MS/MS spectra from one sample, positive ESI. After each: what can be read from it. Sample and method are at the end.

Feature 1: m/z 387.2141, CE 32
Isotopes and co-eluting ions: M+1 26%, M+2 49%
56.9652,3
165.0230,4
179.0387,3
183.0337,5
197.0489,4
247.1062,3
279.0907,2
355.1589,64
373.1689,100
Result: Ion formula probably C21H32NaO5+. A better scan would help confirm this. Some main peaks are unassigned, so the spectrum may be mixed. tR 775 s.

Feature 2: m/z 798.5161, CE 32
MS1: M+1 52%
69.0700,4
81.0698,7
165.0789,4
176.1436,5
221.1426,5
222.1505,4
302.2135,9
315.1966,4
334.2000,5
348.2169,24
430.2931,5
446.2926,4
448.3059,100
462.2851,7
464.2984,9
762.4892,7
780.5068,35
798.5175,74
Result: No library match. No formula scored well. Neutral losses: H2O to 780.5068. Fragments with one fitting formula: 81.0698 C6H9+. tR 771 s.

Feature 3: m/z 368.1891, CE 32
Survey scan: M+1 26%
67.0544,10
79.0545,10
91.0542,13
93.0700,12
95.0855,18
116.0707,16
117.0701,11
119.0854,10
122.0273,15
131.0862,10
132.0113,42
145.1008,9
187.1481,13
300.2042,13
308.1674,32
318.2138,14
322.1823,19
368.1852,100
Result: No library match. No formula scored well. Neutral losses: C2H4O2 to 308.1674. Fragments with one fitting formula: 145.1008 C11H13+, 131.0862 C10H11+, 119.0854 C9H11+, 117.0701 C9H9+, 116.0707 C5H10NO2+, 95.0855 C7H11+, 93.0700 C7H9+, 91.0542 C7H7+, 79.0545 C6H7+, 67.0544 C5H7+. Possible markers: 91.0542 (benzyl or tropylium). tR 771 s.

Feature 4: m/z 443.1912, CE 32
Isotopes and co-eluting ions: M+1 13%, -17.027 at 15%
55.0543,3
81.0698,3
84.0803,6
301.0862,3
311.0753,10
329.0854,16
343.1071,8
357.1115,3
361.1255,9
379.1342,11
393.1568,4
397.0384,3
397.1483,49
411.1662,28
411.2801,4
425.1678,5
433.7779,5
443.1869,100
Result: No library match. No formula scored well. Neutral losses: CH4O to 411.1662. Fragments with one fitting formula: 84.0803 C5H10N+, 81.0698 C6H9+, 55.0543 C4H7+. tR 772 s.

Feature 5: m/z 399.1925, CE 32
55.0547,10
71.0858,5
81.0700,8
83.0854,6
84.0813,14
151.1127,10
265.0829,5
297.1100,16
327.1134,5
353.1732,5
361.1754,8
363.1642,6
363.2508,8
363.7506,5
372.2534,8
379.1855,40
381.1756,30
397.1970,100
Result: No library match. No formula scored well. Neutral losses: HF to 379.1855. Fragments with one fitting formula: 84.0813 C5H10N+, 83.0854 C6H11+, 81.0700 C6H9+, 71.0858 C5H11+, 55.0547 C4H7+. The spectrum may be mixed. tR 772 s.

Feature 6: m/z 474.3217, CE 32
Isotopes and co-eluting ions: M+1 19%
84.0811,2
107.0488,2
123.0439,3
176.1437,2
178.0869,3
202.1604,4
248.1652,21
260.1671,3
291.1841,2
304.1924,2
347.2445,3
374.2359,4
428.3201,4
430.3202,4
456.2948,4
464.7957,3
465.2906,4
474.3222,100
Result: Ion formula probably C28H44NO5+. A better scan would help confirm this. tR 772 s.
Peaks:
84.0811 C5H10N+
107.0488 C7H7O+
123.0439 C7H7O2+
176.1437 C12H18N+
178.0869 C10H12NO2+
248.1652 C15H22NO2+
291.1841 C17H25NO3+•
474.3222 C28H44NO5+ precursor

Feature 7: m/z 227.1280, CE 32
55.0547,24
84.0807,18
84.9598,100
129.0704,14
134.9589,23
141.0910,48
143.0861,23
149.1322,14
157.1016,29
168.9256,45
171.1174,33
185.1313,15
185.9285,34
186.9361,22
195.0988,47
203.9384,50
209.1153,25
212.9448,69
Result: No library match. No formula scored well. Fragments with one fitting formula: 149.1322 C11H17+, 141.0910 C8H13O2+, 84.0807 C5H10N+, 55.0547 C4H7+. Possible markers: 84.0807 (lysine or pipecolate immonium). The spectrum may be mixed. tR 768 s.

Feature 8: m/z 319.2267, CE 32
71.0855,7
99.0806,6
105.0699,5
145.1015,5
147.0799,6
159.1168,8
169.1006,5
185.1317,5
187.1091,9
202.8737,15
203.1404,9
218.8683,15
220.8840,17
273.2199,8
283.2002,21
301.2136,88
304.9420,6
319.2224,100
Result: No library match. No formula scored well. Fragments with one fitting formula: 159.1168 C12H15+, 145.1015 C11H13+, 105.0699 C8H9+, 99.0806 C6H11O+, 71.0855 C5H11+. The spectrum may be mixed. tR 773 s.

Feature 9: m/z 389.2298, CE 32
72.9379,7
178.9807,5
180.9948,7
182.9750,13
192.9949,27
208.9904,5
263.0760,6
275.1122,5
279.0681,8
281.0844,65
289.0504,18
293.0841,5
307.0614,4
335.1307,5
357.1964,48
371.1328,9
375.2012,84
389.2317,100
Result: The ion is C21H34NaO5+. A better scan would help confirm this. Some main peaks are unassigned, so the spectrum may be mixed. The spectrum may be mixed. tR 772 s.

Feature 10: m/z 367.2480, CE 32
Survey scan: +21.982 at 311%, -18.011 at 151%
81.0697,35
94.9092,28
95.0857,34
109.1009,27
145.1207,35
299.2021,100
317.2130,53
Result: Ion formula probably C21H35O5+. tR 773 s.

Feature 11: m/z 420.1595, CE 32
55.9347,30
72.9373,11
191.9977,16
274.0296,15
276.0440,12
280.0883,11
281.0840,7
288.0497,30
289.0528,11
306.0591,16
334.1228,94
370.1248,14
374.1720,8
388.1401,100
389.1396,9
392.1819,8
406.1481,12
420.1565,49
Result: Likely iron adduct ion: FeC18H35NO4Cl+. tR 771 s.

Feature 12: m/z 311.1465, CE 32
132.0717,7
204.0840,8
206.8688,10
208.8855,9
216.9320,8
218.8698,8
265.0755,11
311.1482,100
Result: Ion formula probably C14H24NaO6+. A better scan would help confirm this. The spectrum may be mixed. tR 775 s.

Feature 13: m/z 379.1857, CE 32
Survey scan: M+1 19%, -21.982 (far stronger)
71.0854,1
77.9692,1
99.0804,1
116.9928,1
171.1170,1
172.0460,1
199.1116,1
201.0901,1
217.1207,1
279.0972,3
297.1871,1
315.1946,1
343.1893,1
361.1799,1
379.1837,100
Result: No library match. No formula scored well. Fragments with one fitting formula: 171.1170 C13H15+, 99.0804 C6H11O+, 71.0854 C5H11+. tR 770 s.

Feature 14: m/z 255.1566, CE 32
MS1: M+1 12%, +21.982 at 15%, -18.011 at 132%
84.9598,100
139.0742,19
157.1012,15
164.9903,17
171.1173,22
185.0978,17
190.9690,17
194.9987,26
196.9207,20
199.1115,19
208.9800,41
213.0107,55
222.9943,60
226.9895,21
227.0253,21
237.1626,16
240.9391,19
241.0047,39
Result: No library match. No formula scored well. tR 768 s.

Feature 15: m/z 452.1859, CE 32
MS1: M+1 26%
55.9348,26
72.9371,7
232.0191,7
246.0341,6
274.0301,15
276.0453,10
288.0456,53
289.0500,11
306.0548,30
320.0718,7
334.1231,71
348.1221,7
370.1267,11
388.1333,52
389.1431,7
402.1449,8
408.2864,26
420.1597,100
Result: Likely iron adduct ion: FeC17H37N4O4Cl+. A better scan would help confirm this. tR 770 s.

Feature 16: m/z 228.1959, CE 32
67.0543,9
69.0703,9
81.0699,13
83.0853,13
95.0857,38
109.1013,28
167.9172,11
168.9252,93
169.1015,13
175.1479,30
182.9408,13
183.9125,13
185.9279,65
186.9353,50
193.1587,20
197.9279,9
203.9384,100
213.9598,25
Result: Ion formula probably C13H26NO2+. This spectrum alone may not be enough to confirm it. Some main peaks are unassigned, so the spectrum may be mixed. The spectrum may be mixed. tR 773 s.

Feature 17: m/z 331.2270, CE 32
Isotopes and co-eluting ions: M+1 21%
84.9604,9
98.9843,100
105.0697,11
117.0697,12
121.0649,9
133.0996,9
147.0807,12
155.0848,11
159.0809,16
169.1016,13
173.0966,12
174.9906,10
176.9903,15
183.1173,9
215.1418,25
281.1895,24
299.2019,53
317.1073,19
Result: The ion is C21H31O3+. tR 773 s.

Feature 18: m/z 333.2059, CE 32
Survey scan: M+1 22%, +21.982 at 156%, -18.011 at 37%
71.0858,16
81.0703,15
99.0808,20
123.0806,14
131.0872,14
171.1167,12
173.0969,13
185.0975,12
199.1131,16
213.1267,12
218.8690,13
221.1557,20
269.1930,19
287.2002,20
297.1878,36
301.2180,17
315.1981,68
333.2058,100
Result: The ion is C20H29O4+. tR 768 s.

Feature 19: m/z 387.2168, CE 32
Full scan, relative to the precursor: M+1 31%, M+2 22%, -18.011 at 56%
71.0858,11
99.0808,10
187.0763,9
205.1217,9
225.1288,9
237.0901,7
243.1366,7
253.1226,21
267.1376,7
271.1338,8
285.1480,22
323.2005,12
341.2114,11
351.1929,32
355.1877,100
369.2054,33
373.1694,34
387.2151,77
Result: The ion is C23H31O5+. tR 769 s.

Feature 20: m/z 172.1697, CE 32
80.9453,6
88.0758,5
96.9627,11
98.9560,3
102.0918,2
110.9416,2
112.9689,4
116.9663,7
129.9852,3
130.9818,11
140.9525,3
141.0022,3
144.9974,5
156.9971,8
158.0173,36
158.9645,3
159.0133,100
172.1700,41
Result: The ion is C10H22NO+. A better scan would help confirm this. Some main peaks are unassigned, so the spectrum may be mixed. The spectrum may be mixed. tR 771 s.

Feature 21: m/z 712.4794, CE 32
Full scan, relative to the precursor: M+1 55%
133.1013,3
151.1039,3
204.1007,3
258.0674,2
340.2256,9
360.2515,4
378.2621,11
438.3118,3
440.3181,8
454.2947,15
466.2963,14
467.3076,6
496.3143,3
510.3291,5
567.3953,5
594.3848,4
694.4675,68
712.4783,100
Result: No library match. No formula scored well. tR 769 s.

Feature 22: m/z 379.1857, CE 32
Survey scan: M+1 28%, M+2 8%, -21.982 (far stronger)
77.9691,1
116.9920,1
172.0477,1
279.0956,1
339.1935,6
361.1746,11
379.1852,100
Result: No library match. Candidate ion formulas, none certain: C15H33NaO7P+ 0.29. Neutral losses: H2O to 361.1746. tR 774 s.

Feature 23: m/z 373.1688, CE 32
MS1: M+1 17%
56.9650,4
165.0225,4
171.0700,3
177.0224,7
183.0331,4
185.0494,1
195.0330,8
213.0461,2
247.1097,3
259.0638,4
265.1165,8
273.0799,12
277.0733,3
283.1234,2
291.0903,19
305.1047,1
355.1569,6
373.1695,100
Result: Likely calcium adduct ion: CaC17H32NO3Cl+. tR 770 s.

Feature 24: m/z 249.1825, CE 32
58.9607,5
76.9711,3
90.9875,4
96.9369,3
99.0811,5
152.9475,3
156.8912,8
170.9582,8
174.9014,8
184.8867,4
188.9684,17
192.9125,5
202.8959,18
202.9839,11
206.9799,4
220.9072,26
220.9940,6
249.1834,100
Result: Likely inorganic or metal-containing ion. The spectrum may be mixed. tR 773 s.

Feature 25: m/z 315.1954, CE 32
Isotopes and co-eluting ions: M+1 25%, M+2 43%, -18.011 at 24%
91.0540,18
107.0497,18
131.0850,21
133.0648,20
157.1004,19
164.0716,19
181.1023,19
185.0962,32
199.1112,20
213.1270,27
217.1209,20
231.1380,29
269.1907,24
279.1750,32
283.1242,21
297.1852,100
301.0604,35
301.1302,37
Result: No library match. No formula scored well. Neutral losses: H2O to 297.1852, 2 H2O to 279.1750, CH2O2 to 269.1907. Fragments with one fitting formula: 107.0497 C7H7O+, 91.0540 C7H7+. Possible markers: 91.0540 (benzyl or tropylium). tR 773 s.

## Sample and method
Species: Homo sapiens
MS platform: Thermo Q Exactive HF-X Orbitrap
Preparation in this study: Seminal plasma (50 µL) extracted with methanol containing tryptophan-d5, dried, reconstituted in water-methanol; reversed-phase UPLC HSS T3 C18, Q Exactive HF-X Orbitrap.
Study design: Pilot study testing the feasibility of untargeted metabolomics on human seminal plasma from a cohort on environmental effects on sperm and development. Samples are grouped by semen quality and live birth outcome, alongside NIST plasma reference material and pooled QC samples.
Material: seminal plasma
Birth outcome: Live birth
Clinical group: low semen quality
Sample metadata: seminal quality: LSQ
Project: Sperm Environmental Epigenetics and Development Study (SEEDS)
